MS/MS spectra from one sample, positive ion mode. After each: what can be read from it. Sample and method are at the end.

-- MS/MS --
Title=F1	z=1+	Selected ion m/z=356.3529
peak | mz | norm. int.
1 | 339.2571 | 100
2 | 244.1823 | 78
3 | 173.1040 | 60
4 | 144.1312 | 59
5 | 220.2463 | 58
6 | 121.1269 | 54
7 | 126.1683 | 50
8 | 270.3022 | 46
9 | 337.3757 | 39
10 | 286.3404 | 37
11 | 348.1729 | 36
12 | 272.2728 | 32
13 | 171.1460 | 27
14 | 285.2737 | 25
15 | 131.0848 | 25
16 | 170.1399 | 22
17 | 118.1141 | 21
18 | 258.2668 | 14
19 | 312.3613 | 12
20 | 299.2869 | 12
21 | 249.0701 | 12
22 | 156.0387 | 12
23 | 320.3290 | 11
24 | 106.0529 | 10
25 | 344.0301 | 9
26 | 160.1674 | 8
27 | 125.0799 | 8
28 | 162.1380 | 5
Best ion formula, uncertain: C22H46NO2+. Much of the strong signal is not assigned to this ion. Retention 16.2 min.

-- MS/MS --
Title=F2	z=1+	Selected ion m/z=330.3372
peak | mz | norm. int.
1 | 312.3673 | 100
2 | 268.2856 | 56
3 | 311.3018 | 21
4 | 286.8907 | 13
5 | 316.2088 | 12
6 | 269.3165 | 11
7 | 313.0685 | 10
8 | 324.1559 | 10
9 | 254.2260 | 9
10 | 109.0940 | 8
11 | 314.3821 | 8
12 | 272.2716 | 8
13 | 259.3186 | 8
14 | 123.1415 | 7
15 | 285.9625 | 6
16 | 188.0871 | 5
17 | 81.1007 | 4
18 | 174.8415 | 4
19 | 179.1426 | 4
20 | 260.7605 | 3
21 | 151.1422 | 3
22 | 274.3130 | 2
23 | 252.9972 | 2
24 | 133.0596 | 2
Best ion formula, uncertain: C20H44NO2+. Much of the strong signal is not assigned to this ion. Retention 16.2 min.

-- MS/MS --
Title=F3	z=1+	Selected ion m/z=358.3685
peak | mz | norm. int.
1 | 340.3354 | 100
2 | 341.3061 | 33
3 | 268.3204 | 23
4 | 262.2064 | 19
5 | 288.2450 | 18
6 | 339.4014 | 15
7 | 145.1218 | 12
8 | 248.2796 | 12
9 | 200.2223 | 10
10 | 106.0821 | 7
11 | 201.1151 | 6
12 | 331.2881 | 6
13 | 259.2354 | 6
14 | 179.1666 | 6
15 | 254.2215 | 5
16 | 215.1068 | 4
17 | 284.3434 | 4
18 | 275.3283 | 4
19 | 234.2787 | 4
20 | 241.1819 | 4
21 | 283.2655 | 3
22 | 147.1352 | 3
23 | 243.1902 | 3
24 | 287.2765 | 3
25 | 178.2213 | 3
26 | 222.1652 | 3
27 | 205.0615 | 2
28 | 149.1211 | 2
Composition C22H48NO2+; not identified further. Retention 16.4 min.

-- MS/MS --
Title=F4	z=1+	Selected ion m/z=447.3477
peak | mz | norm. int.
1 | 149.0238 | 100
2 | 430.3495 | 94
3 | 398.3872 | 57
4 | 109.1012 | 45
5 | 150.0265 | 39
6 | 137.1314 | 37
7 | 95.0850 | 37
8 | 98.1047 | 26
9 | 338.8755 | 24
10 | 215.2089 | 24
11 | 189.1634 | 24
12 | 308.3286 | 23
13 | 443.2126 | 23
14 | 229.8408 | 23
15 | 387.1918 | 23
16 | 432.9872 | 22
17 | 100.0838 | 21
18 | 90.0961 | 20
C28H47O4+; most likely C28H46O4 as [M+H]+. No structure assigned. Retention 16.4 min.

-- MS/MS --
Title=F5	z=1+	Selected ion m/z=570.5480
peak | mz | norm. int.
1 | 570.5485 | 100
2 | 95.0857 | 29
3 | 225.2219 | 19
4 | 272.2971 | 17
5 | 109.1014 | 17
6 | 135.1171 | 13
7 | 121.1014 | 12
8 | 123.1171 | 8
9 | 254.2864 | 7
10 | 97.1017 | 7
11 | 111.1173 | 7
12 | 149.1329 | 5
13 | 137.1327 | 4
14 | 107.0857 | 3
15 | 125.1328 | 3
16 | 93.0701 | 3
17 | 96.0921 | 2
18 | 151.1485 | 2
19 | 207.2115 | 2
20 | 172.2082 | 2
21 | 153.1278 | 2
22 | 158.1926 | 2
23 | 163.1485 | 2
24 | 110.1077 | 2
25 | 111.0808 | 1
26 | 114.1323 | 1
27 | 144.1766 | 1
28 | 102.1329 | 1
Small ions: 163.1485 C12H19+, 153.1278 C10H17O+, 151.1485 C11H19+, 149.1329 C11H17+, 137.1327 C10H17+, 135.1171 C10H15+, 125.1328 C9H17+, 123.1171 C9H15+, 121.1014 C9H13+, 111.1173 C8H15+, 109.1014 C8H13+, 107.0857 C8H11+, 97.1017 C7H13+, 95.0857 C7H11+, 93.0701 C7H9+. No formula scored well. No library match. Retention 16.4 min.

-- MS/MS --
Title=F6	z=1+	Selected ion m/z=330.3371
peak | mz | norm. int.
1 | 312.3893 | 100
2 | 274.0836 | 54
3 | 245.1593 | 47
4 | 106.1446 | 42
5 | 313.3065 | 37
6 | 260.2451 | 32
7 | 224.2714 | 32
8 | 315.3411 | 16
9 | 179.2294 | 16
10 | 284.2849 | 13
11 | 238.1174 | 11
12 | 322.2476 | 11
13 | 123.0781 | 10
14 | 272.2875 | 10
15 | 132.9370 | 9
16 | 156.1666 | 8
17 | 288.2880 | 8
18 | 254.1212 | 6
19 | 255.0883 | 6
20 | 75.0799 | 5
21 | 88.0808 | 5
Composition C20H44NO2+; not identified further. Much of the strong signal is not assigned to this ion. Retention 16.4 min.

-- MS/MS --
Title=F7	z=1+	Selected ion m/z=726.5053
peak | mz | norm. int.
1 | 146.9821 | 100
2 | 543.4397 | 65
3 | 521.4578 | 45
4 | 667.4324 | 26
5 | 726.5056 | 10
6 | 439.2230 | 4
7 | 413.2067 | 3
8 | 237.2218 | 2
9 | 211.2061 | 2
C38H74NNaO8P+; most likely C38H74NO8P as [M+Na]+. No structure assigned. Class: Glycerophospholipids. Confidence 0.87. Retention 16.4 min.
Peak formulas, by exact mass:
  m/z 726.5056 C38H74NNaO8P+ precursor
  m/z 667.4324 C35H65NaO8P+ (C3H9N lost)
  m/z 521.4578 C33H61O4+
  m/z 146.9821 C2H5NaO4P+

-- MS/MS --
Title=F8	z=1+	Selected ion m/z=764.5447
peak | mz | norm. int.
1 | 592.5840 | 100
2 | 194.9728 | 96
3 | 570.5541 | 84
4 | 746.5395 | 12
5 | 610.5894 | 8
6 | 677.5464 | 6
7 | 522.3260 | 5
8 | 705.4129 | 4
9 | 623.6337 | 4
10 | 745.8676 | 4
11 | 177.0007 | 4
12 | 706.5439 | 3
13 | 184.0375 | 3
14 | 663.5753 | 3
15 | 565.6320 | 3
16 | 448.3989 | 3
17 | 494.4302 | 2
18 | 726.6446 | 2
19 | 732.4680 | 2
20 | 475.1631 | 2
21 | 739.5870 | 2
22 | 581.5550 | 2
Best ion formula, uncertain: C40H79NO10P+. Retention 16.4 min.

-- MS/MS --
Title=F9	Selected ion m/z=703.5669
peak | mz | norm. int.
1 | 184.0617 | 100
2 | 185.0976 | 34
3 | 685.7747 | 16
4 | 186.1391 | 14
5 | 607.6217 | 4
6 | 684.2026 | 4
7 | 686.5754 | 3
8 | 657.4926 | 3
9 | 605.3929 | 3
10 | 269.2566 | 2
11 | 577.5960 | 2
Best ion formula, uncertain: C47H75O4+. This scan alone may not settle the call. Much of the strong signal is not assigned to this ion. Retention 16.5 min.

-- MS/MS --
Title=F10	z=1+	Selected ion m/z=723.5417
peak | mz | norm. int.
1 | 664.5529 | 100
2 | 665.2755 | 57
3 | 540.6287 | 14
Composition C39H77N2NaO6P+; not identified further. This scan alone may not settle the call. Retention 16.5 min.

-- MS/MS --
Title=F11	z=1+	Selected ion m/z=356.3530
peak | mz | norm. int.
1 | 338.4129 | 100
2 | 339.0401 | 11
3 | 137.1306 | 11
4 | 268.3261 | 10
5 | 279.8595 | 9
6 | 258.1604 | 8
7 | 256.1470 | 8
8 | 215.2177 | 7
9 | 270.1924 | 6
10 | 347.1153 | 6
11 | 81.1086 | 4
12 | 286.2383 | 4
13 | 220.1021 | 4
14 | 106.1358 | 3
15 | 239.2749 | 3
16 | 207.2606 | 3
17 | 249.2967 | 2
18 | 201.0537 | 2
Best ion formula, uncertain: C22H46NO2+. Much of the strong signal is not assigned to this ion. Retention 16.5 min.

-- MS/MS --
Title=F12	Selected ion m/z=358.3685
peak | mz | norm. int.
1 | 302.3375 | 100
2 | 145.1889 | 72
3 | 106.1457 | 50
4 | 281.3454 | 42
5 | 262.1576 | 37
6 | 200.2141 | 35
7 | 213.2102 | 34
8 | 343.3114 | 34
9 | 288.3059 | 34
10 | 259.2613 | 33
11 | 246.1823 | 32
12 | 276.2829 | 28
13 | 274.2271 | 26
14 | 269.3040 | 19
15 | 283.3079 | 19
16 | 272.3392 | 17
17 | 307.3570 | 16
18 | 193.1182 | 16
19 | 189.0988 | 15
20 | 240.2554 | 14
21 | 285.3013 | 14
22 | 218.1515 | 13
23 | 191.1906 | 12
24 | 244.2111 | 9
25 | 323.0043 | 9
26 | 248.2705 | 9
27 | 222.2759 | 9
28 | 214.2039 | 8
Best ion formula, uncertain: C22H48NO2+. Retention 16.7 min.

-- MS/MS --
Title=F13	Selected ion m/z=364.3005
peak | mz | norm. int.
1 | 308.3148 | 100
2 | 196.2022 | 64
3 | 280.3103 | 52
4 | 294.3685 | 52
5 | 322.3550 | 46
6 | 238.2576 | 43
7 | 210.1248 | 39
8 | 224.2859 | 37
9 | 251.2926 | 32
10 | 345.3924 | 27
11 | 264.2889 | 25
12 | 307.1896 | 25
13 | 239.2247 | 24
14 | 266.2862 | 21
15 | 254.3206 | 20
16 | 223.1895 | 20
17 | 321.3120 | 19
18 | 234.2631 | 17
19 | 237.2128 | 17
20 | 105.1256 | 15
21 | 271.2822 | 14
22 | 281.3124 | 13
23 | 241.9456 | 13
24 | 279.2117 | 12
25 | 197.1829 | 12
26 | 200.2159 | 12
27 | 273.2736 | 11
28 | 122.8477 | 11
Composition C26H38N+; not identified further. May be an in-source fragment. Much of the strong signal is not assigned to this ion. Retention 16.7 min.

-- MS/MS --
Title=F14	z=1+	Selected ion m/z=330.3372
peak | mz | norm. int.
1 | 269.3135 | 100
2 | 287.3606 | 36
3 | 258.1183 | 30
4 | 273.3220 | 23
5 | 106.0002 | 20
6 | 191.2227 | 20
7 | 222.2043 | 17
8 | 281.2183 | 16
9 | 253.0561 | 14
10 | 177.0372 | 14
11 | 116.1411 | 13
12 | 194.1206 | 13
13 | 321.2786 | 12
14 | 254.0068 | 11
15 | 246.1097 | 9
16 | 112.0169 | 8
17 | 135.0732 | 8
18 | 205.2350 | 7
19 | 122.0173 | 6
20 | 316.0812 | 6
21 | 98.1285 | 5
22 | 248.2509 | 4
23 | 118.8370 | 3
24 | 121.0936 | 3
Best ion formula, uncertain: C20H44NO2+. Much of the strong signal is not assigned to this ion. Retention 16.7 min.

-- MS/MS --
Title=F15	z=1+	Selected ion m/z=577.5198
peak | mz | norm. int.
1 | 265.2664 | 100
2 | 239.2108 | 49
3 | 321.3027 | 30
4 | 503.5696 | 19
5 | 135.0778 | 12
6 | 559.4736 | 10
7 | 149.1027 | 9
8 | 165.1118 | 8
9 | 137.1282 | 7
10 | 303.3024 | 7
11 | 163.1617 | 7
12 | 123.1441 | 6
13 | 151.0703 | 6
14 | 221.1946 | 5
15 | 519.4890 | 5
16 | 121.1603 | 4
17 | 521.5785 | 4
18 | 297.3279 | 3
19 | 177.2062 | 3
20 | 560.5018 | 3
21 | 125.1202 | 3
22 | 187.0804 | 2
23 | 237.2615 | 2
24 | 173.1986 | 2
Composition C37H69O4+; not identified further. This scan alone may not settle the call. Much of the strong signal is not assigned to this ion. Retention 16.8 min.

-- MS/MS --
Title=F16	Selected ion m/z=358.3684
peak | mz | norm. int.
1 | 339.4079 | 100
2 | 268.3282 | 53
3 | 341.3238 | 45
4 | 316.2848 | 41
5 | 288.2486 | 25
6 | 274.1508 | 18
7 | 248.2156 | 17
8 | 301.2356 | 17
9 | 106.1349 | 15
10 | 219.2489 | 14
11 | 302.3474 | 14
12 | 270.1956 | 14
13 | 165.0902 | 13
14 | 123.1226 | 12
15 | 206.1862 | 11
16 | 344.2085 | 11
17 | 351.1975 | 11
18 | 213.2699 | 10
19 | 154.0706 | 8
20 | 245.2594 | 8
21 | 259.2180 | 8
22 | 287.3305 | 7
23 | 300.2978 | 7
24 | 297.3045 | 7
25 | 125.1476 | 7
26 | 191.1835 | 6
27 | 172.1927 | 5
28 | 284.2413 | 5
Best ion formula, uncertain: C22H48NO2+. Retention 16.8 min.

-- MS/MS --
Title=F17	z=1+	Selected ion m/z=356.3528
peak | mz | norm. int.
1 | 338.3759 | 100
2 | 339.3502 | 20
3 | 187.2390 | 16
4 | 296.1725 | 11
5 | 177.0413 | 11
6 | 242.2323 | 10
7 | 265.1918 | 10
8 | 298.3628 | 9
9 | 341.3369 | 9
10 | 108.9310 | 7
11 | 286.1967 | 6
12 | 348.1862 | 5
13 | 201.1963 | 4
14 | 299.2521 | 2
Composition C22H46NO2+; not identified further. Much of the strong signal is not assigned to this ion. Retention 16.8 min.

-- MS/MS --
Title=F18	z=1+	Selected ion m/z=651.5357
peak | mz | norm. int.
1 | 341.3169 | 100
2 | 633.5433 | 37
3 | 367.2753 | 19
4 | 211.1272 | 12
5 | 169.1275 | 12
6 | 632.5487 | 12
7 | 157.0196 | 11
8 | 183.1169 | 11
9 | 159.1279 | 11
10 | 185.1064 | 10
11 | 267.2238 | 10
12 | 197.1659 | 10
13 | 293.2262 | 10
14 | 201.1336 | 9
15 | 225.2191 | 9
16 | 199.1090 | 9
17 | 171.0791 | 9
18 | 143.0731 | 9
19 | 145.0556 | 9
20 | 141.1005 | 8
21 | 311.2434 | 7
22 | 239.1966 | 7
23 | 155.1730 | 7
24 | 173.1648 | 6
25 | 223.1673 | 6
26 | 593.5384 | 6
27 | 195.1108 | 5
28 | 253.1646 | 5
Best ion formula, uncertain: C43H71O4+. This scan alone may not settle the call. Much of the strong signal is not assigned to this ion. Retention 16.8 min.

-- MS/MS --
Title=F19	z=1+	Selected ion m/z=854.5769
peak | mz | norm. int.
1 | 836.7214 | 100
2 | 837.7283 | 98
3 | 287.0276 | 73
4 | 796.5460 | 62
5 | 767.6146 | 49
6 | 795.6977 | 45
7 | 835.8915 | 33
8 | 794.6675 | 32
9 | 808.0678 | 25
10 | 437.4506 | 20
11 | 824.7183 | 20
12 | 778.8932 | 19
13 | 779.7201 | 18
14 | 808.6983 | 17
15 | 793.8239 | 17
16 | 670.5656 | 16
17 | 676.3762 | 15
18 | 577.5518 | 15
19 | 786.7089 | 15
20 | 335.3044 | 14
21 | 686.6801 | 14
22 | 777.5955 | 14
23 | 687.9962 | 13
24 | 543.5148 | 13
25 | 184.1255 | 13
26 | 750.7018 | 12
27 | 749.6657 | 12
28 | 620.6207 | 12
Best ion formula, uncertain: C43H85NO13P+. This scan alone may not settle the call. Retention 16.9 min.

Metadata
Sample origin: Homo sapiens
Instrument: LTQ Orbitrap Velos
Preparation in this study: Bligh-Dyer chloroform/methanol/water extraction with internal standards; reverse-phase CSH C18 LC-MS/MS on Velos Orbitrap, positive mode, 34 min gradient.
Sample metadata: time: 48 h; treatment: viral protein NSP5 C145A mutant plasmid; material: cells; strain: HEK293T
Project: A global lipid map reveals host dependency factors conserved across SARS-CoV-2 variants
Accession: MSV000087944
